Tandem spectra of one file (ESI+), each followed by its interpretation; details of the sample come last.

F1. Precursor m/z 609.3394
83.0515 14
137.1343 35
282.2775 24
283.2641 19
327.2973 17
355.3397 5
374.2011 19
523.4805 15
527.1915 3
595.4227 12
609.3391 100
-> Ion formula probably C32H45N6O6+. A better scan would help confirm this. Observed at 12.1 min.

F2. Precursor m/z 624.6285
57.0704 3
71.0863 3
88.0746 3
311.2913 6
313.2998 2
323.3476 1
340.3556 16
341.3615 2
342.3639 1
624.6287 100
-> The ion is C40H82NO3+. Likely class: Fatty Acyls. A better scan would help confirm this. Observed at 12.1 min.
Chance of each structure for C40H81NO3 [M+H]+: 2-[2-hydroxyethyl(octadecyl)amino]ethyl octadecanoate, CCCCCCCCCCCCCCCCCCN(CCO)CCOC(=O)CCCCCCCCCCCCCCCCC (21%); not listed (79%)
Annotated peaks: 624.6287: precursor; 340.3556: C22H46NO+; 88.0746: C4H10NO+; 71.0863: C5H11+; 57.0704: C4H9+

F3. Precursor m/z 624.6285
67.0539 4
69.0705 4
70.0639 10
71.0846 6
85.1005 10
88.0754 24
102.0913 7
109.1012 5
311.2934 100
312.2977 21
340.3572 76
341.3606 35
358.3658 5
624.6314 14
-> [M+H]+ of C40H81NO3; probably 2-[2-hydroxyethyl(octadecyl)amino]ethyl octadecanoate, CCCCCCCCCCCCCCCCCCN(CCO)CCOC(=O)CCCCCCCCCCCCCCCCC or a near isomer. Likely class: Fatty Acyls. Observed at 12.1 min.
Chance of each structure for C40H81NO3 [M+H]+: 2-[2-hydroxyethyl(octadecyl)amino]ethyl octadecanoate, CCCCCCCCCCCCCCCCCCN(CCO)CCOC(=O)CCCCCCCCCCCCCCCCC (70%); not listed (30%)
Annotated peaks: 624.6314: precursor; 358.3658: C22H48NO2+; 340.3572: C22H46NO+; 311.2934: C20H39O2+; 109.1012: C8H13+; 102.0913: C5H12NO+; 88.0754: C4H10NO+; 85.1005: C6H13+; 71.0846: C5H11+; 69.0705: C5H9+; 67.0539: C5H7+

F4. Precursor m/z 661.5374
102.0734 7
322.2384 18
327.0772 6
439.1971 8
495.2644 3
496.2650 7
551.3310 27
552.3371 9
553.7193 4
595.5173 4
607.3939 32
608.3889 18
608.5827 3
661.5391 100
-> Ion formula probably C39H74NaO6+. A better scan would help confirm this. Observed at 12.1 min.

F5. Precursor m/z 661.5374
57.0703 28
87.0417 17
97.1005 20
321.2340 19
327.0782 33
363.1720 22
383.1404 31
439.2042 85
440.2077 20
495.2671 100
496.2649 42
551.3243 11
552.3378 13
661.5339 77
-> Ion formula probably C39H74NaO6+. Some main peaks are unassigned, so the spectrum may be mixed. Observed at 12.2 min.

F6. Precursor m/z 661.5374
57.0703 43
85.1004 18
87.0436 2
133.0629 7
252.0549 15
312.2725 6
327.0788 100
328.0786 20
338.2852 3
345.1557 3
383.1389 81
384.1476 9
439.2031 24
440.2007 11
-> Ion formula probably C39H74NaO6+. A better scan would help confirm this. Observed at 12.2 min.

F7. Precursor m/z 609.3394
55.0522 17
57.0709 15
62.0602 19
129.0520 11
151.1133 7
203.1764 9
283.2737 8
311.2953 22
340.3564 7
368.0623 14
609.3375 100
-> Ion formula probably C32H45N6O6+. A better scan would help confirm this. Observed at 12.2 min.
Annotated peaks: 609.3375: precursor; 368.0623: C16H10N5O6+; 311.2953: C20H39O2+; 283.2737: C17H35N2O+; 203.1764: C10H23N2O2+; 62.0602: C2H8NO+

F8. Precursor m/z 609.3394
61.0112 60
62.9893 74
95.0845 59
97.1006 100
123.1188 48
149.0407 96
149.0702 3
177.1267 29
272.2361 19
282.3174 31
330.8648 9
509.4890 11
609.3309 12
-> Ion formula probably C32H45N6O6+. A better scan would help confirm this. Observed at 12.2 min.
Annotated peaks: 272.2361: C19H30N+; 177.1267: C12H17O+; 97.1006: C7H13+; 95.0845: C7H11+

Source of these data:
Sample origin: Tunicata
Mass spectrometer: 6545 Q-TOF LC/MS
Preparation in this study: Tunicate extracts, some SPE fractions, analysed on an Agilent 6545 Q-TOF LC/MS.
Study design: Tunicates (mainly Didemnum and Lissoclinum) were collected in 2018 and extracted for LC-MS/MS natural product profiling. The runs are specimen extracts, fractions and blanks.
Method: Agilent 6545 Q-TOF LC/MS
Material: tunicate
Study: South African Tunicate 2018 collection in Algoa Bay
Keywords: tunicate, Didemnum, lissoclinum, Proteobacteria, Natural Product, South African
